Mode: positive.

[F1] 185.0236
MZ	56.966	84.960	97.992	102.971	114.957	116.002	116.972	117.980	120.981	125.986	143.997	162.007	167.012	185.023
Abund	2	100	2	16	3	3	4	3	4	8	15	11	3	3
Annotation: Probably not a sample metabolite as such: calcium adduct ion, CaC5H9N2O3+. Elutes at 310 s.

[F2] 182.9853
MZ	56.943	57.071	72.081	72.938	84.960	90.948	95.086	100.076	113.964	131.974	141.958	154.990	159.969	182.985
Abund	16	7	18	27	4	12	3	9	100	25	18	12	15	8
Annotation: Reads as inorganic or metal-containing ion. Elutes at 311 s.

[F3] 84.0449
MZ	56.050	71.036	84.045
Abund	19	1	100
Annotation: Ion C4H6NO+, likely [M+H]+ of C4H5NO; structure open. This scan alone may not settle the call. Elutes at 311 s.
Assigned peaks: 56.050: C3H6N+ (CO lost); 84.045: C4H6NO+ (precursor)

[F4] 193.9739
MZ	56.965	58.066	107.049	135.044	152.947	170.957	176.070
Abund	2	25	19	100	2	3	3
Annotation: Formula: undetermined. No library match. Elutes at 315 s.

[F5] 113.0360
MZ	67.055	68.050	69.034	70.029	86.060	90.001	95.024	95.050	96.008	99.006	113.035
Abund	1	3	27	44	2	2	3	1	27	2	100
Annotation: [M+H]+ of C4H4N2O2; best candidate, uncertain: Uracil, O=c1cc[nH]c(=O)[nH]1. Elutes at 315 s.
Assigned peaks: 70.029: C3H4NO+ (HNCO lost); 95.024: C4H3N2O+ (H2O lost); 96.008: C4H2NO2+ (NH3 lost); 113.035: C4H5N2O2+ (precursor)
Candidates for C4H4N2O2 [M+H]+, with the chance of each: 0.52 Uracil, O=c1cc[nH]c(=O)[nH]1; 0.48 something else

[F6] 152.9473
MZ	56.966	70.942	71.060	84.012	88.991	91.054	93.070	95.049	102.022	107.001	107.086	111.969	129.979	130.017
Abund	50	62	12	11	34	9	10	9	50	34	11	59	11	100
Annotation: Formula: undetermined. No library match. Elutes at 316 s.

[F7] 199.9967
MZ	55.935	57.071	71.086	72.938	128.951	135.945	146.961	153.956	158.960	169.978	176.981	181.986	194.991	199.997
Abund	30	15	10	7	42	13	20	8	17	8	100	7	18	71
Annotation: Reads as inorganic or metal-containing ion. Elutes at 317 s.

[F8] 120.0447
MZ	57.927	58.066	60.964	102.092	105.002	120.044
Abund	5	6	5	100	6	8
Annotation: Small ions: 58.066 C3H8N+. Formula: undetermined. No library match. Elutes at 317 s.

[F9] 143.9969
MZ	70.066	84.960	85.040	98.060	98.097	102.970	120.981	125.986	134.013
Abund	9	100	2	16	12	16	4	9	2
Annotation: Reads as inorganic or metal-containing ion. This scan alone may not settle the call. Elutes at 318 s.

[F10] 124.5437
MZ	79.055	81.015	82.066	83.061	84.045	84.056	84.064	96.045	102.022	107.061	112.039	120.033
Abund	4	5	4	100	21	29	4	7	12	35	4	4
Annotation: Formula: undetermined. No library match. Elutes at 318 s.

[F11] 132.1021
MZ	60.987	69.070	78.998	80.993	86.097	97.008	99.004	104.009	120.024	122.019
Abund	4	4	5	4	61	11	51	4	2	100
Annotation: The ion is C6H14NO2+. Much of the strong signal is not assigned to this ion. Elutes at 320 s.

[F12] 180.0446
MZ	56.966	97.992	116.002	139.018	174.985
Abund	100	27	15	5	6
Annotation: Probably not a sample metabolite as such: calcium adduct ion, CaC6H10N3O+. Elutes at 320 s.

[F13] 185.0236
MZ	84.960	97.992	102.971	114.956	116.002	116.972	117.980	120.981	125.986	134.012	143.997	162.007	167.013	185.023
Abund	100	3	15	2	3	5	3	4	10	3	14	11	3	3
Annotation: Probably not a sample metabolite as such: calcium adduct ion, CaC5H9N2O3+. Elutes at 321 s.

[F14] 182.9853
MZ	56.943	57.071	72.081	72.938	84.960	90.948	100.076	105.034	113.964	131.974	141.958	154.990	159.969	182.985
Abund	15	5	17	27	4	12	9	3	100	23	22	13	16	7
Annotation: Reads as inorganic or metal-containing ion. Elutes at 322 s.

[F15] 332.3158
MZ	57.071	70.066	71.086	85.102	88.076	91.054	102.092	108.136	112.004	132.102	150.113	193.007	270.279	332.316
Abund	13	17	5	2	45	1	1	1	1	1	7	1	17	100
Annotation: Ion C19H42NO3+, likely [M+H]+ of C19H41NO3; structure open. Elutes at 323 s.
Assigned peaks: 57.071: C4H9+; 70.066: C4H8N+; 71.086: C5H11+; 85.102: C6H13+; 88.076: C4H10NO+; 150.113: C6H16NO3+; 270.279: C17H36NO+ (C2H6O2 lost); 332.316: C19H42NO3+ (precursor)
Candidates for C19H41NO3 [M+H]+, with the chance of each: 0.20 CCCCCCCCCCCCCN(CCO)CCOCCO (in silico); 0.80 something else

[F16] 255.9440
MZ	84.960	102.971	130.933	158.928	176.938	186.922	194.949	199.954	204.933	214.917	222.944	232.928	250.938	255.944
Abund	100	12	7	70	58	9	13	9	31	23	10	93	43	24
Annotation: Reads as inorganic or metal-containing ion. Elutes at 324 s.

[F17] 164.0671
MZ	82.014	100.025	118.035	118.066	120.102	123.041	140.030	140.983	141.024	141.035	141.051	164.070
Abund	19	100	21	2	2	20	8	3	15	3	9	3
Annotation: Probably not a sample metabolite as such: magnesium adduct ion, MgC6H10N3O+. Elutes at 325 s.

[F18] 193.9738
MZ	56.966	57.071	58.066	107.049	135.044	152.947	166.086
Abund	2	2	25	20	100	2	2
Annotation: Formula: undetermined. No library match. Elutes at 326 s.

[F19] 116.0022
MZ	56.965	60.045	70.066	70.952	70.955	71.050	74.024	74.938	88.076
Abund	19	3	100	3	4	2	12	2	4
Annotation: Formula: undetermined. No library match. Elutes at 326 s.

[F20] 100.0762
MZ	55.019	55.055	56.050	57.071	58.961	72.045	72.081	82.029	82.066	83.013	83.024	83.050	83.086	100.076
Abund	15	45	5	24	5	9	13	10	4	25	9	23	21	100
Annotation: Ion C5H10NO+, likely [M+H]+ of C5H9NO; structure open. Elutes at 326 s.
Assigned peaks: 55.019: C3H3O+ (C2H7N lost); 55.055: C4H7+ (CH3NO lost); 56.050: C3H6N+ (C2H4O lost); 57.071: C4H9+ (HNCO lost); 72.045: C3H6NO+ (C2H4 lost); 72.081: C4H10N+ (CO lost); 82.066: C5H8N+ (H2O lost); 83.050: C5H7O+ (NH3 lost); 100.076: C5H10NO+ (precursor)

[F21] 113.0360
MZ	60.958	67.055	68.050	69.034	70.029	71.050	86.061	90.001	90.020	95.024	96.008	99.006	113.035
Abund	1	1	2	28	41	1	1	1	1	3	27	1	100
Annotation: [M+H]+ of C4H4N2O2; best candidate, uncertain: Uracil, O=c1cc[nH]c(=O)[nH]1. Elutes at 326 s.
Assigned peaks: 70.029: C3H4NO+ (HNCO lost); 95.024: C4H3N2O+ (H2O lost); 96.008: C4H2NO2+ (NH3 lost); 113.035: C4H5N2O2+ (precursor)
Candidates for C4H4N2O2 [M+H]+, with the chance of each: 0.52 Uracil, O=c1cc[nH]c(=O)[nH]1; 0.48 something else

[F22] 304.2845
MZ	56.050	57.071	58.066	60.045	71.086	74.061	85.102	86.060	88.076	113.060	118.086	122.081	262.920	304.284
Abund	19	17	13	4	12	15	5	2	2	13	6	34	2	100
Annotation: Ion C17H38NO3+, likely [M+H]+ of C17H37NO3; structure open. Elutes at 327 s.
Assigned peaks: 56.050: C3H6N+; 57.071: C4H9+; 58.066: C3H8N+; 60.045: C2H6NO+; 71.086: C5H11+; 74.061: C3H8NO+; 85.102: C6H13+; 86.060: C4H8NO+; 88.076: C4H10NO+; 113.060: C6H9O2+; 118.086: C5H12NO2+; 122.081: C4H12NO3+; 304.284: C17H38NO3+ (precursor)
Candidates for C17H37NO3 [M+H]+, with the chance of each: 0.49 N,N-bis(2-hydroxyethyl)tridecan-1-amine oxide, CCCCCCCCCCCCC[N+]([O-])(CCO)CCO; 0.51 something else

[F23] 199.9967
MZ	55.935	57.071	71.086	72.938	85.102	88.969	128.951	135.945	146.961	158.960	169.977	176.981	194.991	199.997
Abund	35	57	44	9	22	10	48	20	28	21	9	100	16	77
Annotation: Reads as inorganic or metal-containing ion. Elutes at 328 s.

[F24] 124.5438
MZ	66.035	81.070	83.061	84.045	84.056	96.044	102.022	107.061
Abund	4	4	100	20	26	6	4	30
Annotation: Formula: undetermined. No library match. Elutes at 329 s.

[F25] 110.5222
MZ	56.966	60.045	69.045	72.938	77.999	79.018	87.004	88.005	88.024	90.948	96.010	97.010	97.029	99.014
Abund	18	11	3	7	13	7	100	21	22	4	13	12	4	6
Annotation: Formula: undetermined. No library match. Elutes at 331 s.

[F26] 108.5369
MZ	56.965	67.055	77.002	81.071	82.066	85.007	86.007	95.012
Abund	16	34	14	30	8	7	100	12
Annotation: Formula: undetermined. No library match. Elutes at 331 s.

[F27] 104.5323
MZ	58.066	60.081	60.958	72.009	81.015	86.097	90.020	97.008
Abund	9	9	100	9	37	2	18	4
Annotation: Formula: undetermined. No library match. Elutes at 331 s.

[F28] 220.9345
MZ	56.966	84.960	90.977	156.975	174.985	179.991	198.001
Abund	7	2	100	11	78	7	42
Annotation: Reads as inorganic or metal-containing ion. Elutes at 332 s.

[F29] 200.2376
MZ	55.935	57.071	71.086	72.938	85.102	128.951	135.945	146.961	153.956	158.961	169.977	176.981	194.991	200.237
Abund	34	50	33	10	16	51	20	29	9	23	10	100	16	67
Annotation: Tentative composition C13H30N+. The call may need more than this one scan. Much of the strong signal is not assigned to this ion. Elutes at 333 s.

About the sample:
MS platform: Q Exactive Plus
State: PA
Material: backyard soil
Method: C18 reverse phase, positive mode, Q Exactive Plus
Setting: city: Etters
Extract: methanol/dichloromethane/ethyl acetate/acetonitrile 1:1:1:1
Dataset: Universtiy of Oklahoma USA soils 2019
